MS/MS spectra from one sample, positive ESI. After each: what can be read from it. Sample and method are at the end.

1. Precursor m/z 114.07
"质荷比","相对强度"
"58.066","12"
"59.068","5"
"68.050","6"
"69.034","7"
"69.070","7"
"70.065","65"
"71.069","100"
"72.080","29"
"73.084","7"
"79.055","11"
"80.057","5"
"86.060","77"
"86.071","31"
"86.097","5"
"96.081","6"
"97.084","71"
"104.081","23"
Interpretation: No annotation. Retention 23.4 min.

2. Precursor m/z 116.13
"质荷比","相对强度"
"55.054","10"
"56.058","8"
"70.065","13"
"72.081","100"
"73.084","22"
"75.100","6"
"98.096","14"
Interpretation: Low-mass fragments fit 72.081 C4H10N+. Retention 23.4 min.

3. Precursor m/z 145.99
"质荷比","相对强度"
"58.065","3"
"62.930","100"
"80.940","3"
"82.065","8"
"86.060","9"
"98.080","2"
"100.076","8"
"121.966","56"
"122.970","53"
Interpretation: Reads as inorganic or metal-containing ion. Retention 23.3 min.

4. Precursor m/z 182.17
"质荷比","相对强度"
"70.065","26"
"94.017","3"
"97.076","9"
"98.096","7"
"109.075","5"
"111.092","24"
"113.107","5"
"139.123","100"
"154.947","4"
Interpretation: Not annotated. Retention 23.4 min.

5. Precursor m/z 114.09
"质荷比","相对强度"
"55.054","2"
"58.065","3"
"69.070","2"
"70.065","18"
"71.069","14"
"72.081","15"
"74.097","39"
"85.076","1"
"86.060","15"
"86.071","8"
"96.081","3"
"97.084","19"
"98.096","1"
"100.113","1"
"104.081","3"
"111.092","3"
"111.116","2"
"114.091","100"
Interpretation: Low-mass fragments fit 96.081 C6H10N+, 86.071 C3H8N3+, 86.060 C4H8NO+, 74.097 C4H12N+, 72.081 C4H10N+, 70.065 C4H8N+, 58.065 C3H8N+. Commonly read as 70.065 (proline immonium), though other structures fit. Retention 23.3 min.

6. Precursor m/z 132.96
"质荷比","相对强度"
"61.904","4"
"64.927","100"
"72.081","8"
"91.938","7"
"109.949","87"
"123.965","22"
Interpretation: Reads as inorganic or metal-containing ion. Retention 23.3 min.

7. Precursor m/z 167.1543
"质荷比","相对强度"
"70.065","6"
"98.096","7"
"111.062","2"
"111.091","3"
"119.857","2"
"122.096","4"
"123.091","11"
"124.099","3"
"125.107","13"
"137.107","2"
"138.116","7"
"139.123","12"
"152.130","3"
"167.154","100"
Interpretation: Low-mass fragments fit 139.123 C8H15N2+, 123.091 C7H11N2+, 122.096 C8H12N+, 98.096 C6H12N+, 70.065 C4H8N+. Commonly read as 70.065 (proline immonium), though other structures fit. Retention 23.3 min.

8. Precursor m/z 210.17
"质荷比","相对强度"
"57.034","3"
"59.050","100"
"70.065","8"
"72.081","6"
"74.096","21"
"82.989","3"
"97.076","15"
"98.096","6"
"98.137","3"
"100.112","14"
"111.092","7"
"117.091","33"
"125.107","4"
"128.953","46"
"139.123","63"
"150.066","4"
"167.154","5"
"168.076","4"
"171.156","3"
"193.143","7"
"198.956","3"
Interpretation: Low-mass fragments fit 139.123 C8H15N2+, 111.092 C6H11N2+, 97.076 C5H9N2+, 74.096 C4H12N+. Retention 23.3 min.

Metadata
Organism: Homo sapiens
Instrument: Q Exactive
Method: pHILIC, Q Exactive, positive mode MS/MS
Smoking: NonSmoker
Clinical group: resistant hypertension patients
Material: urine
Extract: chloroform/methanol/water (1:3:1)
Title: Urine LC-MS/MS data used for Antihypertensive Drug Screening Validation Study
